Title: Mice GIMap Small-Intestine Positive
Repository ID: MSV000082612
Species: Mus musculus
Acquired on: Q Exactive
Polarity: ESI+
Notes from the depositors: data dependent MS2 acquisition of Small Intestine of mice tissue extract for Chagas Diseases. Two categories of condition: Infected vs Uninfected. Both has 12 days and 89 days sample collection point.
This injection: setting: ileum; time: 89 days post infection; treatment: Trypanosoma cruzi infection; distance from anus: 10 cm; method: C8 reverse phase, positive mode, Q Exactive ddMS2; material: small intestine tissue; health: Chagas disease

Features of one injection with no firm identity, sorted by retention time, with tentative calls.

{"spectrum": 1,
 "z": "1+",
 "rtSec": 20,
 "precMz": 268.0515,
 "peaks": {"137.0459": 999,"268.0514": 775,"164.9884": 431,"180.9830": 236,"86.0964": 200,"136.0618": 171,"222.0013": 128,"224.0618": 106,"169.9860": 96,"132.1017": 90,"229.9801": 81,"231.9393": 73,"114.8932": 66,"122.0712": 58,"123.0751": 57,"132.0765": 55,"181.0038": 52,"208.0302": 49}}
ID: Ion formula probably C9H15KN3O2S+. Another ion of the same compound would help confirm this.

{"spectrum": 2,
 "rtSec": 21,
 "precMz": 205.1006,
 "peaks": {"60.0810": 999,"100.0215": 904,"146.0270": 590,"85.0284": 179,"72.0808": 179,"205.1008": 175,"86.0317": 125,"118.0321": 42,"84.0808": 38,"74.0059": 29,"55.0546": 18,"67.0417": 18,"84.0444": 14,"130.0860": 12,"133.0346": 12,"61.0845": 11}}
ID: Ion formula probably C8H17N2O2S+. Likely class: Carboxylic acids and derivatives. Confidence 0.69.
Peak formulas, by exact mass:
  60.0810 C3H10N+
  72.0808 C4H10N+
  85.0284 C4H5O2+
  100.0215 C4H6NS+
  118.0321 C4H8NOS+ (loss of C4H9NO)
  146.0270 C5H8NO2S+ (loss of C3H9N)
  205.1008 C8H17N2O2S+ precursor
Candidates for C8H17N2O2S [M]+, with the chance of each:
  17% C[N+](C)(C)CC1NC(C(=O)O)CS1 (in silico)
  83% other

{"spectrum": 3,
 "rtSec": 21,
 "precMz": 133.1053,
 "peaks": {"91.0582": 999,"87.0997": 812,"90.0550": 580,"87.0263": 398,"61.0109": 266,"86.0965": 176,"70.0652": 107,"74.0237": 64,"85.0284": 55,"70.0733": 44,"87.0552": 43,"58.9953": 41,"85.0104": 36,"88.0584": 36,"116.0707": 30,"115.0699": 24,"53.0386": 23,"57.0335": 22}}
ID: Ion formula C6H14NO2+; adduct and structure open. What was isolated is the M+1 isotope of that ion.

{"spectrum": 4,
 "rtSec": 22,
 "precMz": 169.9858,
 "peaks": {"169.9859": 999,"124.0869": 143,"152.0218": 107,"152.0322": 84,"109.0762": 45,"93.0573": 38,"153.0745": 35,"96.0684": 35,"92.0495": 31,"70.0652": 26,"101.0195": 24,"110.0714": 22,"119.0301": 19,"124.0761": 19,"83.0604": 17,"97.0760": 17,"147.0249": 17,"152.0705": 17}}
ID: Unassigned.

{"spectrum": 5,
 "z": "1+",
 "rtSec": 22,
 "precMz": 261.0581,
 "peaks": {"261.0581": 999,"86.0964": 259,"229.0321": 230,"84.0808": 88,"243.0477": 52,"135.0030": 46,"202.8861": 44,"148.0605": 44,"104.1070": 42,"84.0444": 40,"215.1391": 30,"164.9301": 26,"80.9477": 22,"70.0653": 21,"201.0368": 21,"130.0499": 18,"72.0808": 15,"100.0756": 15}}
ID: Precursor loses H2O to 243.0477, CH4O to 229.0321. Fragments with one fitting formula: 130.0499 C5H8NO3+, 84.0444 C4H6NO+, 70.0653 C4H8N+.

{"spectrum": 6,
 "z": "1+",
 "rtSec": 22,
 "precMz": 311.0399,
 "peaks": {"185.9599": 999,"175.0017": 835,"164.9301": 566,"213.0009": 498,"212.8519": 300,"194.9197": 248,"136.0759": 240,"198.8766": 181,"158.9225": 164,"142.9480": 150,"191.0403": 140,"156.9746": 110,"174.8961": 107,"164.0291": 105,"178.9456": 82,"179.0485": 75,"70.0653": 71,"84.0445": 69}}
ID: Fragments with one fitting formula: 84.0445 C4H6NO+, 70.0653 C4H8N+.

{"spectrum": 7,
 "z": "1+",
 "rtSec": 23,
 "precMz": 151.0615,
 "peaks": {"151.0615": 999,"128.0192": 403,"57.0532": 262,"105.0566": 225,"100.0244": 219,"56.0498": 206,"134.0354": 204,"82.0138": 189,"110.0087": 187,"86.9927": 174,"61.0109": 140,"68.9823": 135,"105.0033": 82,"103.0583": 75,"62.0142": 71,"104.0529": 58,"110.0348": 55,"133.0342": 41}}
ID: Ion formula C5H12NO2S+; adduct and structure open. What was isolated is the M+1 isotope of that ion.

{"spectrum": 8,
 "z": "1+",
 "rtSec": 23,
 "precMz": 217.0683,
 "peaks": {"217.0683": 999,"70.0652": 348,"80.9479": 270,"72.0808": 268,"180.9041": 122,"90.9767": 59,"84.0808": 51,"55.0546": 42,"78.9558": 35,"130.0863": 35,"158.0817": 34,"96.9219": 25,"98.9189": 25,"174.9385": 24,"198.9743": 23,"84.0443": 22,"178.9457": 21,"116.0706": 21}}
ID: Fragments with one fitting formula: 84.0443 C4H6NO+, 70.0652 C4H8N+, 55.0546 C4H7+.

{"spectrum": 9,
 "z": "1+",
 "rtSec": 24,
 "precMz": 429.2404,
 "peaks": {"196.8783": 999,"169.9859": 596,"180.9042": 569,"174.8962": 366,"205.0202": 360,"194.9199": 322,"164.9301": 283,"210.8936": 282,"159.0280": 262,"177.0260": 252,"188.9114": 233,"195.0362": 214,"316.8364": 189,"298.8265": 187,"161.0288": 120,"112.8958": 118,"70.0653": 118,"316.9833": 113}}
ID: Fragments with one fitting formula: 70.0653 C4H8N+.

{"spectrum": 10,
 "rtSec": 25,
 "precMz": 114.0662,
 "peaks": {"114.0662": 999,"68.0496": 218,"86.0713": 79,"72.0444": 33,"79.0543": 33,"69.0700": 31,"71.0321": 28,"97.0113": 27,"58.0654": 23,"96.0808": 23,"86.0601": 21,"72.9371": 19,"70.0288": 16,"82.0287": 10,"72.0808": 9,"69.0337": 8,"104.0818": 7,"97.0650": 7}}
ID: Ion formula C4H8N3O+; adduct and structure open.

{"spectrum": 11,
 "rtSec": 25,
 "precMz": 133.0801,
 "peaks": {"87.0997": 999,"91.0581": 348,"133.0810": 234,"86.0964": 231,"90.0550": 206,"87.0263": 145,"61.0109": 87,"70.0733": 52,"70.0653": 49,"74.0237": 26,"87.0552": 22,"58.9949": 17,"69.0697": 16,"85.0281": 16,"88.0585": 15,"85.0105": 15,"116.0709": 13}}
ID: Ion formula C4H10N3O2+; adduct and structure open. What was isolated is the M+1 isotope of that ion.

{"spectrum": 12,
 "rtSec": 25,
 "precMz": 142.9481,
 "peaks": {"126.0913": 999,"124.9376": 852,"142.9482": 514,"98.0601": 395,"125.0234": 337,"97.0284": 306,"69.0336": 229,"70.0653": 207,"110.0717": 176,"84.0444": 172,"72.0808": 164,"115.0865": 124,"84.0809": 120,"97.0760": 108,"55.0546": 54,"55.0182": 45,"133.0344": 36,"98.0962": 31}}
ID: Precursor loses H2O to 124.9376.

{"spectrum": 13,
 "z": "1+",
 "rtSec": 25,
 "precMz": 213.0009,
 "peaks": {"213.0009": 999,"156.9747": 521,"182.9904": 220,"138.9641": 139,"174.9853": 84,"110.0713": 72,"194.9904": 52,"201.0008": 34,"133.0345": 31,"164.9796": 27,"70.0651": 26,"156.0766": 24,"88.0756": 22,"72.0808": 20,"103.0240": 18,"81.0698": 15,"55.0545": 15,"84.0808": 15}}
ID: Candidate ion formulas, none certain: C6H6NaO7+ (score 0.32, explains 56%). Precursor loses H2O to 194.9904, CH2O to 182.9904.

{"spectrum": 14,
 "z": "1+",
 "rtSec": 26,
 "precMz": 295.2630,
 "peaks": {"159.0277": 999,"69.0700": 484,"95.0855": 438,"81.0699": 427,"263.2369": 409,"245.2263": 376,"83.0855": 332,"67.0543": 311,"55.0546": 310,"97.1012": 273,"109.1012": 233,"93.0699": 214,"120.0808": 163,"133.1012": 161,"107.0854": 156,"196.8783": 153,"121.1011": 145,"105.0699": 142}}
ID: Precursor loses CH4O to 263.2369. Fragments with one fitting formula: 121.1011 C9H13+, 109.1012 C8H13+, 107.0854 C8H11+, 97.1012 C7H13+, 95.0855 C7H11+, 93.0699 C7H9+, 83.0855 C6H11+, 81.0699 C6H9+, 69.0700 C5H9+, 67.0543 C5H7+, 55.0546 C4H7+.

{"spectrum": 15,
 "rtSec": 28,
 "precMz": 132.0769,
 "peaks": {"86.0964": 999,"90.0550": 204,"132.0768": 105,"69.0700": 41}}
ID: Ion formula C4H10N3O2+; adduct and structure open. Some main peaks are unassigned, so the spectrum may be mixed.

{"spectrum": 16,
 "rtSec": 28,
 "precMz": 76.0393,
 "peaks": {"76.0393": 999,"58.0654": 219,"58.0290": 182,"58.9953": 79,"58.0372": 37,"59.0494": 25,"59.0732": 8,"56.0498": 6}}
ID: C2H6NO2+; most likely C2H5NO2 as [M+H]+. No structure assigned.

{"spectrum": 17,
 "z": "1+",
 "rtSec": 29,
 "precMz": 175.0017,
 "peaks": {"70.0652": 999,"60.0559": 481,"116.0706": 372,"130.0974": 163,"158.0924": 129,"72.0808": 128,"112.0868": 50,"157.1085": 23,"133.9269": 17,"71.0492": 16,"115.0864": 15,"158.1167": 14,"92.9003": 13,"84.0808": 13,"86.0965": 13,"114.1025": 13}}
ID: No annotation.

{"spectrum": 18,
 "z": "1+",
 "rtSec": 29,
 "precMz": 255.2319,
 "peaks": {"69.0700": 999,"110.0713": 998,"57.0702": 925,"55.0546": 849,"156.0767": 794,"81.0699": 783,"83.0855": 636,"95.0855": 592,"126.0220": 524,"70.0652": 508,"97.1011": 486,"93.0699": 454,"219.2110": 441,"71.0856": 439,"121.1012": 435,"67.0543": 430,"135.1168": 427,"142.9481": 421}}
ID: Precursor loses 2 H2O to 219.2110. Fragments with one fitting formula: 97.1011 C7H13+, 95.0855 C7H11+, 83.0855 C6H11+, 81.0699 C6H9+, 71.0856 C5H11+, 69.0700 C5H9+, 67.0543 C5H7+, 57.0702 C4H9+, 55.0546 C4H7+.

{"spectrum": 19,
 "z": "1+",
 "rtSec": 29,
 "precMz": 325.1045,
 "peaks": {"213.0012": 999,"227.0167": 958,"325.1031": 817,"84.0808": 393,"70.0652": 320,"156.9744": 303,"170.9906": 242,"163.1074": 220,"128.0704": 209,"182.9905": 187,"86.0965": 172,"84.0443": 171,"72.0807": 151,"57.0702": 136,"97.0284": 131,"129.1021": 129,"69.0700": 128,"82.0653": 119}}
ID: Fragments with one fitting formula: 163.1074 C6H15N2O3+, 129.1021 C6H13N2O+, 128.0704 C6H10NO2+, 97.0284 C5H5O2+, 86.0965 C5H12N+, 84.0808 C5H10N+, 84.0443 C4H6NO+, 82.0653 C5H8N+, 72.0807 C4H10N+, 70.0652 C4H8N+, 69.0700 C5H9+, 57.0702 C4H9+.

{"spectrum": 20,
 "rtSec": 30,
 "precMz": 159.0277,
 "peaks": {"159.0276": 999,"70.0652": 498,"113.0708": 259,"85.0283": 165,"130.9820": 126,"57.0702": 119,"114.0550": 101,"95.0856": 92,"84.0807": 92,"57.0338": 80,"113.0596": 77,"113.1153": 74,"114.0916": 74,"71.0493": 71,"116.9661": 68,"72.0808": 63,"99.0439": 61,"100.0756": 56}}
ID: Precursor loses C2H2O3 to 85.0283. Fragments with one fitting formula: 99.0439 C5H7O2+, 85.0283 C4H5O2+, 71.0493 C4H7O+, 57.0338 C3H5O+.

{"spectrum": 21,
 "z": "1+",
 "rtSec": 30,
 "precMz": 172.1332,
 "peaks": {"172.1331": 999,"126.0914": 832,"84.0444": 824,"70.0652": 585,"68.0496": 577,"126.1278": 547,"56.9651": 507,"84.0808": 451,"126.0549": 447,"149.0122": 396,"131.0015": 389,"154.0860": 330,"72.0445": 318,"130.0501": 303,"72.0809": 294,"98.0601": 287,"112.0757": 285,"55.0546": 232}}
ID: C9H18NO2+; most likely C9H17NO2 as [M+H]+. No structure assigned. Confidence 0.74.
Peak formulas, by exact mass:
  55.0546 C4H7+
  68.0496 C4H6N+
  70.0652 C4H8N+
  72.0445 C3H6NO+
  72.0809 C4H10N+
  84.0444 C4H6NO+ (loss of C5H12O)
  84.0808 C5H10N+ (loss of C4H8O2)
  98.0601 C5H8NO+ (loss of C4H10O)
  112.0757 C6H10NO+ (loss of C3H8O)
  126.0914 C7H12NO+ (loss of C2H6O)
  126.1278 C8H16N+ (loss of CH2O2)
  172.1331 C9H18NO2+ precursor

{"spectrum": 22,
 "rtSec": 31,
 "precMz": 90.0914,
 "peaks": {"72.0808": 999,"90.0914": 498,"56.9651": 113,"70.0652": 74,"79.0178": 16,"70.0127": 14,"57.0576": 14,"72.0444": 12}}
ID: [M+H]+ of C4H11NO; a weak lead is Dimethylethanolamine, CN(C)CCO or something close to it. Confidence 0.51.
Peak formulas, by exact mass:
  72.0808 C4H10N+ (loss of H2O)
  90.0914 C4H12NO+ precursor
Candidates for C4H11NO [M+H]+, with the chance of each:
  49% Dimethylethanolamine, CN(C)CCO
  51% other

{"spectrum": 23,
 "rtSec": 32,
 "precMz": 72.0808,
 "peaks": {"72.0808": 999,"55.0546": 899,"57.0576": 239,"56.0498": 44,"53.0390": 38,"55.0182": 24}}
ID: Ion formula C4H10N+; adduct and structure open. May be an in-source fragment. Confidence 1.00.
Peak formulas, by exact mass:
  55.0546 C4H7+ (loss of NH3)
  56.0498 C3H6N+ (loss of CH4)
  72.0808 C4H10N+ precursor

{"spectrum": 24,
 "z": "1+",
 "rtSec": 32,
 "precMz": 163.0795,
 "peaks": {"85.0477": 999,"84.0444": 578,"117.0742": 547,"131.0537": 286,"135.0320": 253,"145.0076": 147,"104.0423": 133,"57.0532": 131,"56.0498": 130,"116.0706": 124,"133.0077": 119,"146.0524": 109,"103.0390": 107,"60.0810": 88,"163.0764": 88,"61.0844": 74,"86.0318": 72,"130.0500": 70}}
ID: Ion formula C6H12NO4+; adduct and structure open. What was isolated is the M+1 isotope of that ion.

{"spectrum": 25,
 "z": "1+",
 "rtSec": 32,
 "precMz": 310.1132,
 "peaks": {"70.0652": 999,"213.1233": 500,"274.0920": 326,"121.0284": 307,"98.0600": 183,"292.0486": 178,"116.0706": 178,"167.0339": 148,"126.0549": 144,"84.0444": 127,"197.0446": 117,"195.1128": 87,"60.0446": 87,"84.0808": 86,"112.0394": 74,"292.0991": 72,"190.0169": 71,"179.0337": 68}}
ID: [M+H]+ of C11H19NO9; a weak lead is N-acetylneuraminate, CC(=O)NC1C(O)CC(O)(C(=O)O)OC1C(O)C(O)CO or something close to it. Confidence 0.69.
Peak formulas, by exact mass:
  60.0446 C2H6NO+
  70.0652 C4H8N+
  84.0444 C4H6NO+
  84.0808 C5H10N+
  98.0600 C5H8NO+
  112.0394 C5H6NO2+
  116.0706 C5H10NO2+
  121.0284 C7H5O2+
  126.0549 C6H8NO2+
  167.0339 C8H7O4+
  179.0337 C9H7O4+
  197.0446 C9H9O5+
  274.0920 C11H16NO7+ (loss of 2 H2O)
Candidates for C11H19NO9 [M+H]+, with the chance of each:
  41% N-acetylneuraminate, CC(=O)NC1C(O)CC(O)(C(=O)O)OC1C(O)C(O)CO
  28% Aceneuramic acid, CC(=O)NC(C(O)CC(=O)C(=O)O)C(O)C(O)C(O)CO
  5% CC(=O)NC(C(O)C(O)CO)C1OC(O)(C(=O)O)CC1O
  26% other
